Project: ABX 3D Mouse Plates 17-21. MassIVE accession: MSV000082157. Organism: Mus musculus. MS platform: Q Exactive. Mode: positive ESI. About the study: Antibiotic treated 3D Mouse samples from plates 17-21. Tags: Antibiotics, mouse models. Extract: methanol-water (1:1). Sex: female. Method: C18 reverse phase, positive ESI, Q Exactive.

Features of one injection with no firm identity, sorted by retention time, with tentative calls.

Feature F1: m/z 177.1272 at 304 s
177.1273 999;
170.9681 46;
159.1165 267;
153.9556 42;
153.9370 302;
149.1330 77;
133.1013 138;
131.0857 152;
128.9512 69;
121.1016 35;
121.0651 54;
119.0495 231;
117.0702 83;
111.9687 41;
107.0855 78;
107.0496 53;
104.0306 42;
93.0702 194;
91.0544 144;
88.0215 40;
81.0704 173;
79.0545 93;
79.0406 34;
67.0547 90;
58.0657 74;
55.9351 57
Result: Composition C12H17O+; not identified further.
Peaks:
67.0547 = C5H7+
79.0545 = C6H7+ loss of C6H10O
81.0704 = C6H9+ loss of C6H8O
91.0544 = C7H7+ loss of C5H10O
93.0702 = C7H9+ loss of C5H8O
107.0496 = C7H7O+ loss of C5H10
107.0855 = C8H11+ loss of C4H6O
117.0702 = C9H9+ loss of C3H8O
119.0495 = C8H7O+ loss of C4H10
121.0651 = C8H9O+ loss of C4H8
121.1016 = C9H13+ loss of C3H4O
131.0857 = C10H11+ loss of C2H6O
133.1013 = C10H13+ loss of C2H4O
149.1330 = C11H17+ loss of CO
159.1165 = C12H15+ loss of H2O
177.1273 = C12H17O+ (precursor)

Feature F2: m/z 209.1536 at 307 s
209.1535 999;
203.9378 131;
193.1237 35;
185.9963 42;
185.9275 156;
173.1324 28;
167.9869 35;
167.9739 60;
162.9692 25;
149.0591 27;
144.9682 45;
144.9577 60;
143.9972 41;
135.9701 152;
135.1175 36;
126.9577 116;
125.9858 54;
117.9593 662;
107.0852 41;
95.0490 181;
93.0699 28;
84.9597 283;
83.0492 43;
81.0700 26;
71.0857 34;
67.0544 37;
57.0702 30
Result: Composition C13H21O2+; not identified further. This scan alone may not settle the call. Much of the strong signal is not assigned to this ion.

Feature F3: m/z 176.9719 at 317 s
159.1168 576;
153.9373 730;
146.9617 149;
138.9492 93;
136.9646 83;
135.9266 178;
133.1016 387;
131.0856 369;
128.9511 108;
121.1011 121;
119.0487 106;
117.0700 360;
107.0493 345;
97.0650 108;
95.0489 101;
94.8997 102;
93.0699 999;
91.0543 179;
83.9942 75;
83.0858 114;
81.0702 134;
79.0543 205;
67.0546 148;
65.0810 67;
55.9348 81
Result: Reads as inorganic or metal-containing ion. This scan alone may not settle the call.

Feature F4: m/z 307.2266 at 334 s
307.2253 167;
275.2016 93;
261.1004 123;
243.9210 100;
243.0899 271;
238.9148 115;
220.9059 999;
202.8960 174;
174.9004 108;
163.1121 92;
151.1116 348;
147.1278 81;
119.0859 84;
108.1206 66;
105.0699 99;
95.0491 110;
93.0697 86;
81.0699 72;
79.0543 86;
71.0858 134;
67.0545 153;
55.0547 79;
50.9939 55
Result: Composition C19H31O3+; not identified further. This scan alone may not settle the call. Much of the strong signal is not assigned to this ion.

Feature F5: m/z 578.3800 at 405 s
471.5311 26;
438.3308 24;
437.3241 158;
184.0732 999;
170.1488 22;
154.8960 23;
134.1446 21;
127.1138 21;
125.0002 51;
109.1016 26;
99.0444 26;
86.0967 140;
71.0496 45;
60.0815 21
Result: Ion C29H57NO8P+, likely [M+H]+ of C29H56NO8P; structure open. Likely class: Glycerophospholipids.
Peaks:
71.0496 = C4H7O+
86.0967 = C5H12N+
125.0002 = C2H6O4P+
184.0732 = C5H15NO4P+
437.3241 = C26H45O5+

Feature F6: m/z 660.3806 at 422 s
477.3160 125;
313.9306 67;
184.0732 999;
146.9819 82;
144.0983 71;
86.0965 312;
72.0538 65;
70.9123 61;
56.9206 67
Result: Ion formula probably C31H60NNaO10P+.
Peaks:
86.0965 = C5H12N+
146.9819 = C2H5NaO4P+

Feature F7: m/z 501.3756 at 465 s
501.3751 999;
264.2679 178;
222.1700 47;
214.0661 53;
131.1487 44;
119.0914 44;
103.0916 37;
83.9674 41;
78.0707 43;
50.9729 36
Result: Ion formula probably C26H54NaO7+. This ion alone may not settle the call.

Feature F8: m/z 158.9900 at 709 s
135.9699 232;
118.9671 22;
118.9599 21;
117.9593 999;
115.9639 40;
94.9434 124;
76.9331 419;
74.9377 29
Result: Reads as inorganic or metal-containing ion.
